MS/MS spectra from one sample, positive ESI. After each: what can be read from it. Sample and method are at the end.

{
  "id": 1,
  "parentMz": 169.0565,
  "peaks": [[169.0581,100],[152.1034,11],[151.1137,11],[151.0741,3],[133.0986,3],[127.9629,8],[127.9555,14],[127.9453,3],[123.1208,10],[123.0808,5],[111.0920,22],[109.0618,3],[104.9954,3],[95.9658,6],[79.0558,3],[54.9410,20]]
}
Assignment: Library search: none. Formula: undetermined. Fragments with one fitting formula: 123.0808 C8H11O+. It comes off at 25 s.

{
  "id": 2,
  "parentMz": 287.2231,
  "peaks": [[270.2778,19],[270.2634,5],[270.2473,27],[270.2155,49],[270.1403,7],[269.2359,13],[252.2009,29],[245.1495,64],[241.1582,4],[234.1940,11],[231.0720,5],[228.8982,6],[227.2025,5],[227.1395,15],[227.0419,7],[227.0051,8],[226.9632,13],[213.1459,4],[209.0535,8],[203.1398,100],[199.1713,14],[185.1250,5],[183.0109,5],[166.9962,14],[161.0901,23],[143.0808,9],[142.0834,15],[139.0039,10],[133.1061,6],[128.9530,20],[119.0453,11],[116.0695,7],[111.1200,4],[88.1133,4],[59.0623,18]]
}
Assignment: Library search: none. Formula: undetermined. It comes off at 96 s.

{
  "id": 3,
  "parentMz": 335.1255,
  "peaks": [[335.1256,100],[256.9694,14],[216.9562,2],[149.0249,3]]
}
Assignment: Ion formula C19H20NaO4+; adduct and structure open. Another ion of the same compound would help confirm this. It comes off at 140 s.

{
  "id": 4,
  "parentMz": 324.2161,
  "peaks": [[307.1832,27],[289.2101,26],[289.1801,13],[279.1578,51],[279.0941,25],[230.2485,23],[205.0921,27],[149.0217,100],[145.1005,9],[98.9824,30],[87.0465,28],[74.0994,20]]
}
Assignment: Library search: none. Formula: undetermined. Neutral losses: C2H7N to 279.1578. Fragments with one fitting formula: 145.1005 C11H13+. It comes off at 55 s.

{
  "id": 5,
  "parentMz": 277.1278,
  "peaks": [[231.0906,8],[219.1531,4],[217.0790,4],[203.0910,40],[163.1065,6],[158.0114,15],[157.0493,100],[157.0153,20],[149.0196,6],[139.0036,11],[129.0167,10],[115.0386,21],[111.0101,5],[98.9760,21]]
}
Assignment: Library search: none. Formula: undetermined. Fragments with one fitting formula: 115.0386 C5H7O3+. It comes off at 30 s.

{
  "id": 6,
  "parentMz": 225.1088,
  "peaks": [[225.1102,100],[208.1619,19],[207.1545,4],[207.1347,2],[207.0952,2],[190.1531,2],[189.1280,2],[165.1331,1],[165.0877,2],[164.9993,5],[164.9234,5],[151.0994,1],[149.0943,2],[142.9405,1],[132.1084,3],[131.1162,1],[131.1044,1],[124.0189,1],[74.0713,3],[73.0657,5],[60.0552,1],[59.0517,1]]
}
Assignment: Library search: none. Formula: undetermined. Fragments with one fitting formula: 74.0713 C2H8N3+, 73.0657 C4H9O+. It comes off at 26 s.

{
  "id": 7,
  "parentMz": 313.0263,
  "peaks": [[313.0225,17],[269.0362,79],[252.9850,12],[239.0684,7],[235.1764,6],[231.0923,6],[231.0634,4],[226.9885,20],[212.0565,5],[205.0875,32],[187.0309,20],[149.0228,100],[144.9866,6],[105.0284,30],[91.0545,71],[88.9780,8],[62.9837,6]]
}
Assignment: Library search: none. Formula: undetermined. Neutral losses: CO2 to 269.0362. Fragments with one fitting formula: 91.0545 C7H7+. It comes off at 26 s.

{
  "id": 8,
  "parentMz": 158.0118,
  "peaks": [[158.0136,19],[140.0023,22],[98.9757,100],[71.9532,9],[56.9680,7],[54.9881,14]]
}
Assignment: Reads as inorganic or metal-containing ion. (p = 0.80). It comes off at 148 s.

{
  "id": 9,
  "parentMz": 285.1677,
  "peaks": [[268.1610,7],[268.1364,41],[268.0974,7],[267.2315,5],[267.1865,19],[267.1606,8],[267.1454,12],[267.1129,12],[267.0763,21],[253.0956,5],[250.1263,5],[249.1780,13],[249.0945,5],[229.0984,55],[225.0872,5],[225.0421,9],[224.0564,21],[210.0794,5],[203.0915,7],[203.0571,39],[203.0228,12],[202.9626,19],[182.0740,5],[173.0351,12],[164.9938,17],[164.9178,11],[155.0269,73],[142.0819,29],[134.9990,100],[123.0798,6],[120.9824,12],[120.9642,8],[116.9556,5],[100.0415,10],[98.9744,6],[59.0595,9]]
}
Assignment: Probably not a sample metabolite as such: calcium adduct ion, CaC13H29N2S+. (p = 0.61). It comes off at 22 s.

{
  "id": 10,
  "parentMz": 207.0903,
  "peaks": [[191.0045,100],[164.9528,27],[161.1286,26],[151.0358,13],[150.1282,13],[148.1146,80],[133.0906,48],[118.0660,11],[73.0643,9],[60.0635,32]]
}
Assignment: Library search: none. Formula: undetermined. Neutral losses: C2H2O3 to 133.0906. Fragments with one fitting formula: 118.0660 C8H8N+. It comes off at 78 s.

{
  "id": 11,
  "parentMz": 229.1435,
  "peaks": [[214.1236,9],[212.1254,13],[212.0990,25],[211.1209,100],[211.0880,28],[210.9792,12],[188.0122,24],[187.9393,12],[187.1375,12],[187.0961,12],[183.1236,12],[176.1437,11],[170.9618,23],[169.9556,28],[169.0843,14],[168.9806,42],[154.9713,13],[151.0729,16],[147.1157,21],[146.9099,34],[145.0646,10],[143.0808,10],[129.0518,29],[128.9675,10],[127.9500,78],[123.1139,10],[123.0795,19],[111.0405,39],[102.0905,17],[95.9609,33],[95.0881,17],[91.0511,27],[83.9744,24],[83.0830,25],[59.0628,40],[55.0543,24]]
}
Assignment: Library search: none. Formula: undetermined. Neutral losses: C3H6 to 187.0961. Fragments with one fitting formula: 55.0543 C4H7+. It comes off at 5 s.

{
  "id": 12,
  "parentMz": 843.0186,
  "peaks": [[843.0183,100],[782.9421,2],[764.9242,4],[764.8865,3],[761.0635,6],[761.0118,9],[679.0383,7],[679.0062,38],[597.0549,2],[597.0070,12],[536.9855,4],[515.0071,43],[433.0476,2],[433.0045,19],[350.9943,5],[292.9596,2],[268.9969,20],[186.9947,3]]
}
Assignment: Probably not a sample metabolite as such: salt cluster ion, C20H30O20Na11+. (p = 0.83). It comes off at 25 s.

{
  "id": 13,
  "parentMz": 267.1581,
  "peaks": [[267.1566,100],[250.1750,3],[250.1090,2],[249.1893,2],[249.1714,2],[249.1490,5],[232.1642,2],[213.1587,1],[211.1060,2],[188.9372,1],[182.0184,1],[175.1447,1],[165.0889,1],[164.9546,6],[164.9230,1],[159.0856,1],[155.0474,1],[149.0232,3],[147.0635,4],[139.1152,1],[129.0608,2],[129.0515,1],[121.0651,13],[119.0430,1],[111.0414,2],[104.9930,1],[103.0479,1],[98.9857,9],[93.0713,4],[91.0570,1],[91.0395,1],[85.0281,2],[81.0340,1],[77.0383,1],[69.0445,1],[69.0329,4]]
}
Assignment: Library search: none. Formula: undetermined. Fragments with one fitting formula: 121.0651 C8H9O+, 91.0395 C3H7O3+, 85.0281 C4H5O2+, 77.0383 C6H5+. It comes off at 28 s.

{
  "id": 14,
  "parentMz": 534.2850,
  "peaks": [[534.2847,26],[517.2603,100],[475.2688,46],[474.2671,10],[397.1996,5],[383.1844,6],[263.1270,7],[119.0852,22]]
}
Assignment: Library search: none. Formula: undetermined. Neutral losses: NH3 to 517.2603. Fragments with one fitting formula: 119.0852 C9H11+. It comes off at 112 s.

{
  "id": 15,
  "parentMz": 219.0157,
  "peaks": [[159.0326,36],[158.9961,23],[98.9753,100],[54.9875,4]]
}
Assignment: Reads as metal adduct ion. (p = 0.66). It comes off at 75 s.

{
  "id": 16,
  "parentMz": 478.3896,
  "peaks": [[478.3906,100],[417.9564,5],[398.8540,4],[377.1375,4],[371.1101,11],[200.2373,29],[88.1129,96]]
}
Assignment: Best ion formula, uncertain: C29H52NO4+. Likely class: Steroids and steroid derivatives. (p = 0.83). It comes off at 71 s.
Fragment ions: 478.3906 = precursor | 200.2373 = C13H30N+ | 88.1129 = C5H14N+

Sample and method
Material: lipid standards
Run type: standard
Method: reversed-phase LC-MS QTOF positive mode
Dataset: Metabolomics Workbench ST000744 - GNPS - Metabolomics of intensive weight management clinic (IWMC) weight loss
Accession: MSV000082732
